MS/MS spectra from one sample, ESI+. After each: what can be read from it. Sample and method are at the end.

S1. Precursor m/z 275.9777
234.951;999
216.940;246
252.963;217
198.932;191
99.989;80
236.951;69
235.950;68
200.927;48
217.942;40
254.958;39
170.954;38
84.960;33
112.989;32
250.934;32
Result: Likely inorganic or metal-containing ion. RT = 215 s

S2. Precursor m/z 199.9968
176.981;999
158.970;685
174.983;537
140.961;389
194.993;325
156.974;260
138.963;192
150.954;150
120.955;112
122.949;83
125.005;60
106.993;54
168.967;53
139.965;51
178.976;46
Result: Likely inorganic or metal-containing ion. RT = 232 s

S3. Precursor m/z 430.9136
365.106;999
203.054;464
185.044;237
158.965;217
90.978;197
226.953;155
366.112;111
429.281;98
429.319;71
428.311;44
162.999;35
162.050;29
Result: Reads as salt cluster ion (C6O6F9Na4+). RT = 666 s

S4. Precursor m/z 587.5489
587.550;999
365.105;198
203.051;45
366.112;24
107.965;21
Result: Ion formula C36H72N2NaO2+; adduct and structure open. This ion alone may not settle the call. RT = 631 s

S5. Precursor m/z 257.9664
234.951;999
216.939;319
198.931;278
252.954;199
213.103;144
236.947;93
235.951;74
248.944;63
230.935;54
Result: Likely inorganic or metal-containing ion. RT = 221 s

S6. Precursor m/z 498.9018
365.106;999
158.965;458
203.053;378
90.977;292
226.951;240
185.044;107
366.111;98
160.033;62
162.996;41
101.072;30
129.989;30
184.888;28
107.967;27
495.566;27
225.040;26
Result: Likely inorganic or metal-containing ion. This scan alone may not settle the call. RT = 672 s

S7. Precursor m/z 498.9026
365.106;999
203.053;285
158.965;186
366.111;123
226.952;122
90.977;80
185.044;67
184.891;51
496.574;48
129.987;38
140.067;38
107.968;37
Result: Reads as salt cluster ion (C7H3O10F6Na6+). This scan alone may not settle the call. RT = 646 s

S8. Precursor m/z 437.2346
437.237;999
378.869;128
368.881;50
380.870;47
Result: Ion formula probably C18H38NaO10+. This ion alone may not settle the call. RT = 223 s

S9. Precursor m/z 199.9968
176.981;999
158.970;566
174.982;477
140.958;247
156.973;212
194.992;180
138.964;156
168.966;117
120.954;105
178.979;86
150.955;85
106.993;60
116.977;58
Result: Likely inorganic or metal-containing ion. RT = 200 s

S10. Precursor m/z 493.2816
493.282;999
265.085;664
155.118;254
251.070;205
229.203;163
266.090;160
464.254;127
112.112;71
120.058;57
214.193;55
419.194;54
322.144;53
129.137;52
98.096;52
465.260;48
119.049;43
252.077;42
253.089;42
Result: [M+H]+ of C28H36N4O4; a weak lead is O=C1C2c3cc(ccc3OC2c2ccc(O)cc2)C2CC(O)=NCCCN1CCCCNCCCN2 or something close to it. RT = 224 s.
Assigned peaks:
- 493.282: precursor
- 464.254: C27H34N3O4+
- 265.085: C15H11N3O2+•
- 251.070: C16H11O3+
- 229.203: C11H25N4O+
- 155.118: C8H15N2O+
- 119.049: C8H7O+
- 112.112: C7H14N+
- 98.096: C6H12N+
Candidates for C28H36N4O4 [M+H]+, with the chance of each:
- O=C1C2c3cc(ccc3OC2c2ccc(O)cc2)C2CC(O)=NCCCN1CCCCNCCCN2: 0.35
- O=C1CC2NCCCNCCCCN(CCCN1)C(=O)C=Cc1ccc(O)c(c1)Oc1ccc2cc1: 0.12
- O=C1CC2NCCCNCCCCN(CCCN1)C(=O)C1c3c(cccc32)OC1c1ccc(O)cc1: 0.11
- O=C1CC2NCCCCNCCCN(CCCN1)C(=O)C1c3cc2ccc3OC1c1ccc(O)cc1: 0.06
- other: 0.36

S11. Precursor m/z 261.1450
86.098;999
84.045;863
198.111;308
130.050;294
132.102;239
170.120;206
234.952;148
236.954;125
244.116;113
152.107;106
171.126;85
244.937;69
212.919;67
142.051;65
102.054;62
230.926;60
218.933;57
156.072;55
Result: [M+H]+ of C11H20N2O5; a weak lead is gamma-Glutamylleucine, CC(C)CC(NC(=O)CCC(N)C(=O)O)C(=O)O or something close to it. This scan alone may not settle the call. RT = 186 s.
Assigned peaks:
- 152.107: C9H14NO+
- 142.051: C6H8NO3+
- 132.102: C6H14NO2+
- 130.050: C5H8NO3+
- 102.054: C4H8NO2+
- 86.098: C5H12N+
- 84.045: C4H6NO+
Candidates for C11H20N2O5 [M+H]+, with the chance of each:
- gamma-Glu-Ile, CCC(C)C(NC(=O)CCC(N)C(=O)O)C(=O)O: 0.20
- gamma-Glutamylleucine, CC(C)CC(NC(=O)CCC(N)C(=O)O)C(=O)O: 0.19
- Glu-Leu, CC(C)CC(NC(=O)C(N)CCC(=O)O)C(=O)O: 0.05
- other: 0.56

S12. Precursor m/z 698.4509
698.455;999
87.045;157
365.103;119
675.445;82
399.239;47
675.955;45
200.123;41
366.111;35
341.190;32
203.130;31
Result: Likely siloxane background ion. This scan alone may not settle the call. RT = 585 s

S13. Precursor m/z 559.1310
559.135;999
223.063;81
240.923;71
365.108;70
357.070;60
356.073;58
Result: Likely siloxane background ion. This scan alone may not settle the call. RT = 527 s

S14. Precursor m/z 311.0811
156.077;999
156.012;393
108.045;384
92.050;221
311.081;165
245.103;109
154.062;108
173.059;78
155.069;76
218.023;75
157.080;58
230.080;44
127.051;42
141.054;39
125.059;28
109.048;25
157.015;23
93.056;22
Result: [M+H]+ of C12H14N4O4S, probably Sulfadimethoxine, COc1cc(NS(=O)(=O)c2ccc(N)cc2)nc(OC)n1. Class: Benzene and substituted derivatives. RT = 273 s.
Assigned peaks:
- 311.081: precursor
- 245.103: C12H13N4O2+
- 218.023: C6H8N3O4S+
- 156.077: C6H10N3O2+
- 156.012: C6H6NO2S+
- 154.062: C6H8N3O2+
- 127.051: C5H7N2O2+
- 108.045: C6H6NO+
- 92.050: C6H6N+
Candidates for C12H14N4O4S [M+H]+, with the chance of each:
- Sulfadimethoxine, COc1cc(NS(=O)(=O)c2ccc(N)cc2)nc(OC)n1: 0.79
- sulphamoprine, COc1cc(OC)nc(NS(=O)(=O)c2ccc(N)cc2)n1: 0.09
- Sulfadoxine, COc1ncnc(NS(=O)(=O)c2ccc(N)cc2)c1OC: 0.05
- other: 0.07

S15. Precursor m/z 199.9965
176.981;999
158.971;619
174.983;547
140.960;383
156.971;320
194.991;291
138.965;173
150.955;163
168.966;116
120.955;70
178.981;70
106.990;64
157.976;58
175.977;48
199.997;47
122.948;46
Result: Likely inorganic or metal-containing ion. RT = 263 s

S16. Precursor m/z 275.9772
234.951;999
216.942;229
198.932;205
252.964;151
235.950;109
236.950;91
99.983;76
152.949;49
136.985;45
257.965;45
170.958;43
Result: Likely inorganic or metal-containing ion. RT = 282 s

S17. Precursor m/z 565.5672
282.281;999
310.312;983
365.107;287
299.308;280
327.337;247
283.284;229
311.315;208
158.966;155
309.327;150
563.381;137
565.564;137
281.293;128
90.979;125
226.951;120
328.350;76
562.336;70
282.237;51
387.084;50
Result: Ion formula probably C36H73N2O2+. The call may need more than this one scan. RT = 635 s.
Assigned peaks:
- 565.564: precursor
- 327.337: C20H43N2O+
- 310.312: C20H40NO+
- 309.327: C20H41N2+
- 299.308: C18H39N2O+
- 282.281: C18H36NO+
Candidates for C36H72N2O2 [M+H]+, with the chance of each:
- N-[2-(hexadecanoylamino)ethyl]octadecanamide, CCCCCCCCCCCCCCCCCC(=O)NCCNC(=O)CCCCCCCCCCCCCCC: 0.11
- CCCCCCCCCCCCCCCC(=O)NCCN(CC)C(=O)CCCCCCCCCCCCCCC (in silico): 0.05
- other: 0.84

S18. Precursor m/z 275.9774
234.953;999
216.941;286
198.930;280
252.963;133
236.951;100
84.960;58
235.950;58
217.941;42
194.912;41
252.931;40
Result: Likely inorganic or metal-containing ion. RT = 182 s

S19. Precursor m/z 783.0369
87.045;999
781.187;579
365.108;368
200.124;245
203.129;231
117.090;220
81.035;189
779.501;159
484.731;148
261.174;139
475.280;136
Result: By mass alone: 87.045 C4H7O2+, 81.035 C5H5O+. RT = 617 s

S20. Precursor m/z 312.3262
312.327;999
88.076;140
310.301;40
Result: Ion C20H42NO+, likely [M+H]+ of C20H41NO; structure open. RT = 553 s.
Assigned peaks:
- 312.327: precursor
- 88.076: C4H10NO+

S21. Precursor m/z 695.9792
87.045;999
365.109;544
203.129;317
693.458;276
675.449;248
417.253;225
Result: Likely inorganic or metal-containing ion. This scan alone may not settle the call. RT = 586 s

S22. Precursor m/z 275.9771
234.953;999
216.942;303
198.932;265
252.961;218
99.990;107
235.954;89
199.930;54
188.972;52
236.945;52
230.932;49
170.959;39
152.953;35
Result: Likely inorganic or metal-containing ion. RT = 251 s

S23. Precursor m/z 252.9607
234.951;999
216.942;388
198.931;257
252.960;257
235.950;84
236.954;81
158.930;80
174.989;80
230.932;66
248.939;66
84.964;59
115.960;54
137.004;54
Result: Likely inorganic or metal-containing ion. RT = 192 s

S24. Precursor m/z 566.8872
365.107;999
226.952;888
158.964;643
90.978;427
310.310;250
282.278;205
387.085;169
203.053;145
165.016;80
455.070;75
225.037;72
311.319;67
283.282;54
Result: Reads as salt cluster ion (C8O8F12Na5+). This scan alone may not settle the call. RT = 663 s

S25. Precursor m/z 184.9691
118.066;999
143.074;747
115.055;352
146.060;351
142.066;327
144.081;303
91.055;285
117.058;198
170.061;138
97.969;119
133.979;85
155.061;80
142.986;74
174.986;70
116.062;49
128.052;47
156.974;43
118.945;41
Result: No annotation. RT = 189 s

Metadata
Source: Mus musculus
Mass spectrometer: maXis
Study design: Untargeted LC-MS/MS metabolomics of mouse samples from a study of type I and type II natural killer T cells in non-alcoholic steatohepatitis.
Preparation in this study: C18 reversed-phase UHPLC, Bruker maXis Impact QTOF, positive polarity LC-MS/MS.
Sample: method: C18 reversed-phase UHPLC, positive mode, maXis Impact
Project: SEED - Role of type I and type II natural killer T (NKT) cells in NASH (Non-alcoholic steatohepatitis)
Keywords: metabolomics, Non-alcoholic steatohepatitis
MassIVE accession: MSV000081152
